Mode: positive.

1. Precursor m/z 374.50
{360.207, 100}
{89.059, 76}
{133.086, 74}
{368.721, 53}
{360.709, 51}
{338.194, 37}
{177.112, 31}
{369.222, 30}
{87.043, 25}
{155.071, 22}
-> Reads as siloxane background ion. This scan alone may not settle the call. It comes off at 8.7 min.

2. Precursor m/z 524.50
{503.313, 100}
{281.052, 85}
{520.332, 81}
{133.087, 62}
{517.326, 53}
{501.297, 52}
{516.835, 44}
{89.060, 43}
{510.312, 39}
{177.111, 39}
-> Reads as siloxane background ion. This scan alone may not settle the call. It comes off at 8.7 min.

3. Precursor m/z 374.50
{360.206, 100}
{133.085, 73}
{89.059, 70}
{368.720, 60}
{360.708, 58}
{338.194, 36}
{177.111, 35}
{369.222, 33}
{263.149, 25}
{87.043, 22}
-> Reads as siloxane background ion. This scan alone may not settle the call. It comes off at 8.7 min.

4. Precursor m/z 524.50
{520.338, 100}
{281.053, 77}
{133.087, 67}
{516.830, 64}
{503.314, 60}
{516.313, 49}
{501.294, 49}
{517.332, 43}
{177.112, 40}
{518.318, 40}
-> Reads as siloxane background ion. This scan alone may not settle the call. It comes off at 8.7 min.

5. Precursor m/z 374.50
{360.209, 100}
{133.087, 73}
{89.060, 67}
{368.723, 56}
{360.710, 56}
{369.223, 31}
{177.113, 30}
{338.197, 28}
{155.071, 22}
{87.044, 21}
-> Reads as siloxane background ion. This scan alone may not settle the call. It comes off at 8.7 min.

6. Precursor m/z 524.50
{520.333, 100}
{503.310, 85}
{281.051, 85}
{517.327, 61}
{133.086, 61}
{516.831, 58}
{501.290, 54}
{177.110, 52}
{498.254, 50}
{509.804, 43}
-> Reads as siloxane background ion. This scan alone may not settle the call. It comes off at 8.7 min.

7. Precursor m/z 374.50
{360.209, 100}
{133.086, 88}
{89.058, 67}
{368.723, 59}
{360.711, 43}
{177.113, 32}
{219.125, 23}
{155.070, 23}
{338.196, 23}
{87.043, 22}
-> Reads as siloxane background ion. This scan alone may not settle the call. It comes off at 8.7 min.

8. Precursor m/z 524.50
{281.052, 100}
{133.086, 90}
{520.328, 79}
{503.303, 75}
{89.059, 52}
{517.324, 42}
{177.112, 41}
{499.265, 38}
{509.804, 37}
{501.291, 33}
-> Reads as siloxane background ion. This scan alone may not settle the call. It comes off at 8.7 min.

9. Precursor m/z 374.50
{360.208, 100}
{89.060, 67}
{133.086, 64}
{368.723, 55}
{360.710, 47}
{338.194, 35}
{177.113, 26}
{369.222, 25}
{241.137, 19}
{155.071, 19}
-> Reads as siloxane background ion. This scan alone may not settle the call. It comes off at 8.7 min.

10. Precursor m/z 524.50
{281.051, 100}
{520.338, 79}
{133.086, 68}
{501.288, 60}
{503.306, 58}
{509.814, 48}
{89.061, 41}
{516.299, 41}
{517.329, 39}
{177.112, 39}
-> Reads as siloxane background ion. This scan alone may not settle the call. It comes off at 8.7 min.

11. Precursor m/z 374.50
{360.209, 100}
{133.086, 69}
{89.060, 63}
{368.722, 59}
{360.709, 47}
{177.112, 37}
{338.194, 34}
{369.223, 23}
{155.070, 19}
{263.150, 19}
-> Reads as siloxane background ion. This scan alone may not settle the call. It comes off at 8.7 min.

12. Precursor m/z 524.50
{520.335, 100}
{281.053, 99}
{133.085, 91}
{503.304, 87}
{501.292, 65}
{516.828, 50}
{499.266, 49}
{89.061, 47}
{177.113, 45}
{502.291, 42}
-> Reads as siloxane background ion. This scan alone may not settle the call. It comes off at 8.7 min.

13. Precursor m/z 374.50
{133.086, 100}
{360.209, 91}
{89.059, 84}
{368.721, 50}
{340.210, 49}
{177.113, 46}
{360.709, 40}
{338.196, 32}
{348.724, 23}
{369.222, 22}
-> Reads as siloxane background ion. This scan alone may not settle the call. It comes off at 8.8 min.

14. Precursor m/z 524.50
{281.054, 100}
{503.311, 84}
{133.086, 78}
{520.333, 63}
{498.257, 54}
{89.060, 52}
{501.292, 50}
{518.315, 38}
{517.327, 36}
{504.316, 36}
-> Reads as siloxane background ion. This scan alone may not settle the call. It comes off at 8.8 min.

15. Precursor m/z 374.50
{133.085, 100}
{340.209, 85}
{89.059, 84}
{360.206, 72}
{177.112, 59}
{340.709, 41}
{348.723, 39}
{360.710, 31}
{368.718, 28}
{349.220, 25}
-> Reads as siloxane background ion. This scan alone may not settle the call. It comes off at 8.8 min.

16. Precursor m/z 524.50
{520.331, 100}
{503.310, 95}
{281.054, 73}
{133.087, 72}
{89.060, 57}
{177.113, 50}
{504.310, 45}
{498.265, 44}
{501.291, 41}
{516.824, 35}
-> Reads as siloxane background ion. This scan alone may not settle the call. It comes off at 8.8 min.

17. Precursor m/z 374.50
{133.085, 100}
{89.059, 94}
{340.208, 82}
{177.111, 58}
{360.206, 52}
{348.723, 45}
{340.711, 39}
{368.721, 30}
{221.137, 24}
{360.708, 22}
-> Reads as siloxane background ion. This scan alone may not settle the call. It comes off at 8.8 min.

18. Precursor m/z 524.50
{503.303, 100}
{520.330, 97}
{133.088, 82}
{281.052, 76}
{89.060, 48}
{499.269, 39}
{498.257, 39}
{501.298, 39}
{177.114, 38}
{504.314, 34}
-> Reads as siloxane background ion. This scan alone may not settle the call. It comes off at 8.8 min.

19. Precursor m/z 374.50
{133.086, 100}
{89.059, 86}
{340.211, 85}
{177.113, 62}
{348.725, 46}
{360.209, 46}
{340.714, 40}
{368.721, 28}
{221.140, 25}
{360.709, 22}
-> Reads as siloxane background ion. This scan alone may not settle the call. It comes off at 8.8 min.

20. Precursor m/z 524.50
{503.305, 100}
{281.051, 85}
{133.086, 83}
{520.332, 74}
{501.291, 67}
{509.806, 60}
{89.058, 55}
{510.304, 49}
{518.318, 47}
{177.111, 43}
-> Reads as siloxane background ion. This scan alone may not settle the call. It comes off at 8.8 min.

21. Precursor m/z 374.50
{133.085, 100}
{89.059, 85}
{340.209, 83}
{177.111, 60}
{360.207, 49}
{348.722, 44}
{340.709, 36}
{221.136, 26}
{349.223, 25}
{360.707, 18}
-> Reads as siloxane background ion. This scan alone may not settle the call. It comes off at 8.8 min.

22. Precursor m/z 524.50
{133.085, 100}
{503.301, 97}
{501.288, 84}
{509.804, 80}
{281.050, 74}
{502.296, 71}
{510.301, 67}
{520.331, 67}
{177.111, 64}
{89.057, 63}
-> Reads as siloxane background ion. This scan alone may not settle the call. It comes off at 8.8 min.

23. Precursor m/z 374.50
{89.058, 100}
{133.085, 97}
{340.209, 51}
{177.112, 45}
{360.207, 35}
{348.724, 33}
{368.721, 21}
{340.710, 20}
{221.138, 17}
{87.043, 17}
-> Reads as siloxane background ion. This scan alone may not settle the call. It comes off at 8.8 min.

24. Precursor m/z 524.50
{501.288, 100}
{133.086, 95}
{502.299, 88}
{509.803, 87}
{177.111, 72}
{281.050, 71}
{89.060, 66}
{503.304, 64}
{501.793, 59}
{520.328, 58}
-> Reads as siloxane background ion. This scan alone may not settle the call. It comes off at 8.8 min.

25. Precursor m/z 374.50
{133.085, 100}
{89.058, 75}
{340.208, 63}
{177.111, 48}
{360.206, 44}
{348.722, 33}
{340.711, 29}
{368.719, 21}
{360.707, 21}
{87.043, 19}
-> Reads as siloxane background ion. This scan alone may not settle the call. It comes off at 8.8 min.

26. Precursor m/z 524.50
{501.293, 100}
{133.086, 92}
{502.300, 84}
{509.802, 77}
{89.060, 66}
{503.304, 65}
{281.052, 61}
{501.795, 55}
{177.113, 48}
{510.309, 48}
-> Reads as siloxane background ion. This scan alone may not settle the call. It comes off at 8.8 min.

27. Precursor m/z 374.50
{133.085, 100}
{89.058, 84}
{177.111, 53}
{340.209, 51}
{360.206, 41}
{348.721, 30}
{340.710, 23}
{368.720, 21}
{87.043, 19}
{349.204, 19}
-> Reads as siloxane background ion. This scan alone may not settle the call. It comes off at 8.8 min.

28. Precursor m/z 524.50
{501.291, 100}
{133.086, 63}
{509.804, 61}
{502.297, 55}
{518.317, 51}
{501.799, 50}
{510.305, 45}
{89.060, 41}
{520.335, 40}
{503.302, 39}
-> Reads as siloxane background ion. This scan alone may not settle the call. It comes off at 8.8 min.

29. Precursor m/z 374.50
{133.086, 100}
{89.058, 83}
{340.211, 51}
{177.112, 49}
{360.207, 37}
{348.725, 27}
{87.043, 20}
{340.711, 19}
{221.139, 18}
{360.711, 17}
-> Reads as siloxane background ion. This scan alone may not settle the call. It comes off at 8.8 min.

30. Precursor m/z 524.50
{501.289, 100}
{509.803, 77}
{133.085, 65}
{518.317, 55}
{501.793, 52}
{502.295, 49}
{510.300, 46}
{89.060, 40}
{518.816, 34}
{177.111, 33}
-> Reads as siloxane background ion. This scan alone may not settle the call. It comes off at 8.8 min.

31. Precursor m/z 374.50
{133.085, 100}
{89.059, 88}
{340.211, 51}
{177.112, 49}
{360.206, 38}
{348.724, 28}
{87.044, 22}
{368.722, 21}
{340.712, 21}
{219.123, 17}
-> Reads as siloxane background ion. This scan alone may not settle the call. It comes off at 8.9 min.

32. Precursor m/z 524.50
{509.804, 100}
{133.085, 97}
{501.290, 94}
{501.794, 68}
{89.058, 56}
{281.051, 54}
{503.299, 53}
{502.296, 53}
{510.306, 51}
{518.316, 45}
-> Reads as siloxane background ion. This scan alone may not settle the call. It comes off at 8.9 min.

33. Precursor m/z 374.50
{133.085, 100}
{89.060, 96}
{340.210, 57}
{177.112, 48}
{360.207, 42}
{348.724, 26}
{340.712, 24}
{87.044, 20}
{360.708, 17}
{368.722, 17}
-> Reads as siloxane background ion. This scan alone may not settle the call. It comes off at 8.9 min.

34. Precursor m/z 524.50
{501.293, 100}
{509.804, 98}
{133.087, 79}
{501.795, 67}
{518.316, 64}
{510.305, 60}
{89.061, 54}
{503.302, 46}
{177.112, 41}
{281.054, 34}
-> Reads as siloxane background ion. This scan alone may not settle the call. It comes off at 8.9 min.

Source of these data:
Species: Homo sapiens
Acquired on: TripleTOF 5600+
Method: SWATH positive mode
Material: serum
Clinical group: NASH without carcinoma
Data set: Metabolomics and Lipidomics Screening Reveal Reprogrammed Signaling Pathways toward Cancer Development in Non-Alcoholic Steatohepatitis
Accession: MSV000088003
